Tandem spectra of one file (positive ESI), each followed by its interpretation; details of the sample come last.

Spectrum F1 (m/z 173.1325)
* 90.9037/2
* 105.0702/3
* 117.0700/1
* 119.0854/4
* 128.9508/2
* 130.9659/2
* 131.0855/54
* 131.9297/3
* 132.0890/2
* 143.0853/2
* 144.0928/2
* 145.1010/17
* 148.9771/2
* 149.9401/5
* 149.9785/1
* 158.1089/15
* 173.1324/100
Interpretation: Small ions: 131.0855 C10H11+, 119.0854 C9H11+, 105.0702 C8H9+. Formula: undetermined. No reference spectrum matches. Elutes at 178 s.

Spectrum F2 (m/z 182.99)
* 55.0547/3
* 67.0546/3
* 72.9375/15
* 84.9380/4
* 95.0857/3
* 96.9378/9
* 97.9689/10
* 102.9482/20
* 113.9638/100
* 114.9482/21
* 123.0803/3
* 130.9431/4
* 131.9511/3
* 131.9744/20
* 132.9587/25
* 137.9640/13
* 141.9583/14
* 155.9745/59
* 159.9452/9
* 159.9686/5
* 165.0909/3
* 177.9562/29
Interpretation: Likely inorganic or metal-containing ion. Confidence 0.80. Elutes at 178 s.

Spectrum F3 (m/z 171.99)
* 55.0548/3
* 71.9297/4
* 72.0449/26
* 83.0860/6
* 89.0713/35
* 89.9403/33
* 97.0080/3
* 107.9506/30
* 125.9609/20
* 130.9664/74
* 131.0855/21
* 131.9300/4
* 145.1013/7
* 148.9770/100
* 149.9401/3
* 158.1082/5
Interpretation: Likely inorganic or metal-containing ion. Confidence 0.80. Elutes at 179 s.

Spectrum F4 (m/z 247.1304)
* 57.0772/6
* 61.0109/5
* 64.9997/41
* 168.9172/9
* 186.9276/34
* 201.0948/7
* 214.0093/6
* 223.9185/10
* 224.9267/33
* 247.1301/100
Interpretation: Likely inorganic or metal-containing ion. Confidence 0.80. Elutes at 181 s.

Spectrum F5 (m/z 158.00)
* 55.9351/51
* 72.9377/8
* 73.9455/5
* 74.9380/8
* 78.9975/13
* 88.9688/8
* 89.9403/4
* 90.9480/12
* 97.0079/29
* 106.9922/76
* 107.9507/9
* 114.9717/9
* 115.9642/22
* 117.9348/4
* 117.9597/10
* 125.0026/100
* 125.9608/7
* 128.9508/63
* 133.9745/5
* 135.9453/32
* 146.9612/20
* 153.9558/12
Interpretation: Likely inorganic or metal-containing ion. Confidence 0.80. Elutes at 179 s.

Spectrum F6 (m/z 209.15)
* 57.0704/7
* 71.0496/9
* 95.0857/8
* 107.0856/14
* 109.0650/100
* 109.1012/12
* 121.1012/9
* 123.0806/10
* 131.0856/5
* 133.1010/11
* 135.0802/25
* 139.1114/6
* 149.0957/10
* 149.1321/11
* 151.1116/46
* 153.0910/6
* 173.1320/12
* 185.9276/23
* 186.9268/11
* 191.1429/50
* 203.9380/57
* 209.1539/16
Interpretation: Small ions: 135.0802 C9H11O+, 71.0496 C4H7O+. Formula: undetermined. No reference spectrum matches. Elutes at 178 s.

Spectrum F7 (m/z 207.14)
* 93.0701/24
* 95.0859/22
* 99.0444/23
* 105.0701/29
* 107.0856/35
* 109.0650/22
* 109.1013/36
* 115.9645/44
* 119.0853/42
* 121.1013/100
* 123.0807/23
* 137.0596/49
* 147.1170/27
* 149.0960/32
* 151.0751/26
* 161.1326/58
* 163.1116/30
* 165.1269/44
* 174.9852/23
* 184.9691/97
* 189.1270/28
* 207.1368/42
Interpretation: Small ions: 123.0807 C8H11O+, 109.1013 C8H13+, 109.0650 C7H9O+, 107.0856 C8H11+, 105.0701 C8H9+, 99.0444 C5H7O2+, 95.0859 C7H11+, 93.0701 C7H9+. Formula: undetermined. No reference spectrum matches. Elutes at 181 s.

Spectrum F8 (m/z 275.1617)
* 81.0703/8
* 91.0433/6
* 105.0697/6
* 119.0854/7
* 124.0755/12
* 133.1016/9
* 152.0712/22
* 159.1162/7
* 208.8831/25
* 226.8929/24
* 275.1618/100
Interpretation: Small ions: 124.0755 C7H10NO+, 119.0854 C9H11+, 105.0697 C8H9+, 81.0703 C6H9+. Formula: undetermined. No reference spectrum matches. Elutes at 180 s.

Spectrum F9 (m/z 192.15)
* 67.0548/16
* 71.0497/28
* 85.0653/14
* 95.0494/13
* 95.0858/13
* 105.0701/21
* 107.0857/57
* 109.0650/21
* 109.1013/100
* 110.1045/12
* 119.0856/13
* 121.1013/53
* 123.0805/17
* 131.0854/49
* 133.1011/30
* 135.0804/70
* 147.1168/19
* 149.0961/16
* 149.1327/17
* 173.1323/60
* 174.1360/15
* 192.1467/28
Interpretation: Small ions: 149.1327 C11H17+, 149.0961 C10H13O+, 135.0804 C9H11O+, 131.0854 C10H11+, 123.0805 C8H11O+, 119.0856 C9H11+, 109.1013 C8H13+, 107.0857 C8H11+, 105.0701 C8H9+, 95.0858 C7H11+. Formula: undetermined. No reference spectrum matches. Elutes at 179 s.

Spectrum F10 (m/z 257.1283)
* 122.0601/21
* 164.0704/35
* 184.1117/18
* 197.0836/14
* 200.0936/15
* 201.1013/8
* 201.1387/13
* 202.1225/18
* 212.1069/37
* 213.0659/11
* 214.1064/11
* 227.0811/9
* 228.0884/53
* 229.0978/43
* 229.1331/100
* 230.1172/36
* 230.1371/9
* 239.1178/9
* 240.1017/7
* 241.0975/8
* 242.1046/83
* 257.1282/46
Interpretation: Small ions: 122.0601 C7H8NO+. Formula: undetermined. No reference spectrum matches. Elutes at 180 s.

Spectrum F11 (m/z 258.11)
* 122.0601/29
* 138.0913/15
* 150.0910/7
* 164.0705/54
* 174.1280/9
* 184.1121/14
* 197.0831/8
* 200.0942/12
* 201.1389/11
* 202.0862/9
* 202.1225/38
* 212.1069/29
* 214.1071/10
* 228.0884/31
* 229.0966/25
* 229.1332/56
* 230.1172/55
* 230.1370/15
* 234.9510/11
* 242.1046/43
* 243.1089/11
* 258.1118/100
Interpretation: Small ions: 174.1280 C12H16N+, 150.0910 C9H12NO+, 138.0913 C8H12NO+, 122.0601 C7H8NO+. Formula: undetermined. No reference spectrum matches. Elutes at 180 s.

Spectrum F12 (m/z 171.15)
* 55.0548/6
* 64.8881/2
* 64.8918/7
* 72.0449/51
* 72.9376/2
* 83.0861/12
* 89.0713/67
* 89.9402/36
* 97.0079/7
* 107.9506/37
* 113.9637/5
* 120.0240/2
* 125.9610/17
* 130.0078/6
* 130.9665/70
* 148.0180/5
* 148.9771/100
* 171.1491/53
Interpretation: Small ions: 89.0713 C3H9N2O+, 83.0861 C6H11+, 72.0449 C3H6NO+. Formula: undetermined. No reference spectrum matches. Elutes at 180 s.

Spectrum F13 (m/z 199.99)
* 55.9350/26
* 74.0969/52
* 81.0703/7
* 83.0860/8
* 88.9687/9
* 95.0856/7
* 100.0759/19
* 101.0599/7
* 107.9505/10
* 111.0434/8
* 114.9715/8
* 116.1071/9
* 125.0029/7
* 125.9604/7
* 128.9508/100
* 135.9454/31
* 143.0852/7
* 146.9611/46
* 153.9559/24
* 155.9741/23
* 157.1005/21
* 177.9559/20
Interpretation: Likely iron adduct ion: FeC4H13O3Cl+. Confidence 0.94. Elutes at 180 s.

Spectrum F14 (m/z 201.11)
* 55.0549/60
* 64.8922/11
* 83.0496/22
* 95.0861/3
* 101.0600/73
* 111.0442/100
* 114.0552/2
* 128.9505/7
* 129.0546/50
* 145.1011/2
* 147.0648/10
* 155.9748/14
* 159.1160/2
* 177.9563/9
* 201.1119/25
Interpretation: Possibly a dimer of the ion at 101.0600. Small ions: 129.0546 C6H9O3+. Formula: undetermined. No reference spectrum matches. Elutes at 177 s.

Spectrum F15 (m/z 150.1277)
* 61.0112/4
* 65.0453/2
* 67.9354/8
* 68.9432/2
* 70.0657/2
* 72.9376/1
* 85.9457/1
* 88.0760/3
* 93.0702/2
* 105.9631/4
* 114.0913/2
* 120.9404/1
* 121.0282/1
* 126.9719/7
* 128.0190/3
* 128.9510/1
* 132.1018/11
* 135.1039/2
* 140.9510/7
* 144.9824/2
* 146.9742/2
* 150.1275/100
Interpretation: Small ions: 93.0702 C7H9+. Formula: undetermined. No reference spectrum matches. Elutes at 181 s.

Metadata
Source: Euphorbiaceae
Mass spectrometer: Q-Exactive Plus
Preparation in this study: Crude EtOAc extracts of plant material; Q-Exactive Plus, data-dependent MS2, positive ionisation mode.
Sample: extract: ethyl acetate; material: plant crude extract; setting: New Caledonia; method: Q-Exactive Plus, ddMS2, positive mode
Study: New Caledonian Euphorbiaceae part1
